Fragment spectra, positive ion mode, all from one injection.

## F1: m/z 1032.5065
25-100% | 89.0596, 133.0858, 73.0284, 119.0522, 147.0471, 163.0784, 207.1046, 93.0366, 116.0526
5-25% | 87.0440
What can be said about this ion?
Fragments with one fitting formula: 89.0596 C4H9O2+, 87.0440 C4H7O2+, 73.0284 C3H5O2+. Possible markers: 89.0596 (polyethylene glycol unit). No confident formula. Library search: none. RT = 9.1 min

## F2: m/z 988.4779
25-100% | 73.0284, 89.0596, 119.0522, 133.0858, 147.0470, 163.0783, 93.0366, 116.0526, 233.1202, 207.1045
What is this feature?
Fragments with one fitting formula: 89.0596 C4H9O2+, 73.0284 C3H5O2+. Possible markers: 89.0596 (polyethylene glycol unit). No confident formula. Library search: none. RT = 9.1 min

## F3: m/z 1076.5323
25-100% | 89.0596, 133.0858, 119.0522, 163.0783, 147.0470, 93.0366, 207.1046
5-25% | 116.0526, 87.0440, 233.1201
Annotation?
Fragments with one fitting formula: 89.0596 C4H9O2+, 87.0440 C4H7O2+. Possible markers: 89.0596 (polyethylene glycol unit). No confident formula. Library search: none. RT = 9.0 min

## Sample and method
Source given for the study: built environment
MS platform: Q Exactive
Preparation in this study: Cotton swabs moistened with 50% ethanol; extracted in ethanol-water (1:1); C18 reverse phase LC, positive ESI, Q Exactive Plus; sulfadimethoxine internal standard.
Sample metadata: material: metal surface swab; method: C18 positive ESI Q Exactive Plus; extract: 50% ethanol; surface location: WomensRestroom_DoorHandle; setting: research building
Title: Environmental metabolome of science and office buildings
